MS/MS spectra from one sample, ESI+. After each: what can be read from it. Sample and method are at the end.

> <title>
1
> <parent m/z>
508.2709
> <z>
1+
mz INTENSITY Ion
107.9670 0.035
112.0399 0.024
123.0805 0.022
126.0553 0.076 C6H8NO2+
127.9844 0.023
140.0347 0.078 C6H6NO3+
168.1022 0.316 C9H14NO2+
169.1068 0.025
253.1233 0.024
313.1807 0.032
325.1791 0.134 C21H25O3+
341.1750 1.000 C21H25O4+
342.1784 0.125
Call: Tentative composition C30H38NO6+. Another ion of the same compound would help confirm this. RT 5.5 min.

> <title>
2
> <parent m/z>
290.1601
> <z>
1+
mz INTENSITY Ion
95.0858 0.078 C7H11+
97.0649 0.110 C6H9O+
99.0441 0.064 C5H7O2+
101.0599 0.244 C5H9O2+
109.0649 0.135 C7H9O+
111.0442 0.124 C6H7O2+
121.1013 0.086 C9H13+
123.0809 0.135
123.1168 0.059 C9H15+
127.0756 0.329 C7H11O2+
139.0756 0.050 C8H11O2+
139.1122 0.178 C9H15O+
157.1227 0.067 C9H17O2+
163.0752 0.064 C10H11O2+
167.1071 0.168 C10H15O2+
169.0862 1.000 C9H13O3+
170.0896 0.065
185.1178 0.053 C10H17O3+
227.1278 0.150 C12H19O4+ loss of CH5NO2
237.1123 0.046 C13H17O4+ loss of 2 H2O + NH3
247.1331 0.123
255.1223 0.056 C13H19O5+ loss of H2O + NH3
Call: Likely formula C13H20O6 ([M+NH4]+, ion C13H24NO6+). RT 5.3 min.
Chance of each structure for C13H20O6 [M+NH4]+: 6,8-dioxotridecanedioic acid, O=C(O)CCCCC(=O)CC(=O)CCCCC(=O)O (0.05); CCC1CC(=O)OC(C)CC(=O)OC(C)CC(=O)O1 (0.03); CC(C)(CC(=O)CC(=O)CC(C)(C)C(=O)O)C(=O)O (in silico) (0.03); not listed (0.89)

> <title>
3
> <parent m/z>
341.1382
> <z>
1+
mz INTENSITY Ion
99.0441 0.012 C5H7O2+
123.0805 0.021
137.0583 0.016
183.0634 0.025
209.0786 0.045
313.1432 0.133 C19H21O4+ loss of CO
326.1139 0.017
341.1385 1.000 C20H21O5+ (precursor)
Call: Tentative composition C20H21O5+. RT 5.3 min.
Chance of each structure for C20H20O5 [M+H]+: Garveatin E, CCC1=C(C)C(=O)c2cc3c(c(O)c2C1=O)C(=O)C(C)=C(O)C3(C)C (0.09); CC1=C(C)C2=CC(=O)c3c(O)c4c(c(O)c3C2(C)CC1=O)OCC4C (0.05); CC1=C(C=O)CCC2(C)C1=CC(=O)c1c(O)c3c(c(O)c12)OC(C)C3 (0.03); COC1=C(C)C(=O)C(C)(C)C(=O)C1=C1C=Cc2c(OC)cccc2O1 (0.03); CC1=C(C=O)CCC2(C)C1=CC(=O)c1c(O)c3c(c(O)c12)OCC3C (0.03); not listed (0.77)

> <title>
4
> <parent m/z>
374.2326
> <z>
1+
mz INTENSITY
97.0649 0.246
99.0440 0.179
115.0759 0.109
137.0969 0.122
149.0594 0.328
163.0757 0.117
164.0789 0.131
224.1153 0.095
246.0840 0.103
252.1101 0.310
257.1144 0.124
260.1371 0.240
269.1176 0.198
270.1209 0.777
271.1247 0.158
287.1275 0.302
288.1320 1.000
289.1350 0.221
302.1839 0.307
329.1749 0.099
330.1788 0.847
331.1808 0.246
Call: Low-mass fragments fit 137.0969 C9H13O+, 115.0759 C6H11O2+, 99.0440 C5H7O2+, 97.0649 C6H9O+. RT 5.3 min.

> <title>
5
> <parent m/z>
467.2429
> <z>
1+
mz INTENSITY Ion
71.0496 0.075 C4H7O+
166.0988 0.083
189.0912 0.102 C12H13O2+
191.1071 0.108 C12H15O2+
193.0873 0.077 C11H13O3+
203.1069 0.312 C13H15O2+
205.0865 0.385 C12H13O3+
220.1461 0.096
231.1012 0.320 C14H15O3+
231.1385 0.093 C15H19O2+
259.1328 0.195 C16H19O3+
327.1601 0.088 C20H23O4+
337.1436 0.128 C21H21O4+
341.1388 0.098 C20H21O5+
355.1542 1.000 C21H23O5+
356.1573 0.393
383.1853 0.671 C23H27O5+ loss of C5H8O
384.1877 0.280
397.2033 0.219 C24H29O5+ loss of C4H6O
398.2043 0.092
425.2351 0.203
426.2350 0.096
Call: Likely formula C28H34O6 ([M+H]+, ion C28H35O6+). RT 5.6 min.

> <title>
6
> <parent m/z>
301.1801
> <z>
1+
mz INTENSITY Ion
81.0701 0.030 C6H9+
89.0597 0.035
95.0856 0.052 C7H11+
97.0649 0.034 C6H9O+
99.0439 0.039 C5H7O2+
101.0596 0.063 C5H9O2+
107.9670 0.055
109.0650 0.033 C7H9O+
109.1009 0.031 C8H13+
111.0804 0.033 C7H11O+
113.0600 0.060 C6H9O2+
115.0753 0.034 C6H11O2+
121.1015 0.036 C9H13+
123.0806 0.084
133.0859 0.033
165.0900 0.030
189.0899 0.032
213.1279 0.029 C15H17O+ loss of C4H8O2
231.1375 0.053 C15H19O2+ loss of C4H6O
259.1341 0.145 C16H19O3+ loss of C3H6
275.3019 0.029
301.1801 1.000 C19H25O3+ (precursor)
Call: Likely formula C19H24O3 ([M+H]+, ion C19H25O3+). RT 5.6 min.
Chance of each structure for C19H24O3 [M+H]+: Cc1coc2c1C(OC(=O)C(C)C)C1(C)C(=C2)C=CCC1C (in silico) (0.15); Sageone, CC(C)c1cc2c(c(O)c1O)C1=C(CC2)C(C)(C)CCC1=O (0.04); Cc1coc2c1C(C(=O)C(C)C)C1(C)C(=CCCC1C)C2=O (0.03); not listed (0.78)

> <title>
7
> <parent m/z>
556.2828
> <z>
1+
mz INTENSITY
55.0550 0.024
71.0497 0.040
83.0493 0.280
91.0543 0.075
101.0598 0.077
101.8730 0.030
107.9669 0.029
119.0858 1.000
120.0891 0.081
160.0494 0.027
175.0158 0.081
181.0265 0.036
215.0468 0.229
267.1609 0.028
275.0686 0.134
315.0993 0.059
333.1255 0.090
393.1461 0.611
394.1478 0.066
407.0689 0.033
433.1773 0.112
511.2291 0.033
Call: Low-mass fragments fit 119.0858 C9H11+, 101.0598 C5H9O2+, 91.0543 C7H7+, 83.0493 C5H7O+. RT 5.7 min.

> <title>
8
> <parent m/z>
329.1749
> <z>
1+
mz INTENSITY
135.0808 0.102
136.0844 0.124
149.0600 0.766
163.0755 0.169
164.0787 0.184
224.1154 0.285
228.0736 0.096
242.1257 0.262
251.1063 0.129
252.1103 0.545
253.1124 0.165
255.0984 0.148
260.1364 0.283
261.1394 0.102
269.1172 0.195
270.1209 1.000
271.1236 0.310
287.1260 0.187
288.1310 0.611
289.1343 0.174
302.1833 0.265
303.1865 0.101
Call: Tentative composition C20H25O4+. Much of the strong signal is not assigned to this ion. RT 5.3 min.

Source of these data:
Organism: Homo sapiens
MS platform: Q Exactive
Treatment: peroxymonosulfate bleaching
Method: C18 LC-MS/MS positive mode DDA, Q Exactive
Material: tooth crown (enamel and dentin)
Title: phase 3 300 human teeth samples
MassIVE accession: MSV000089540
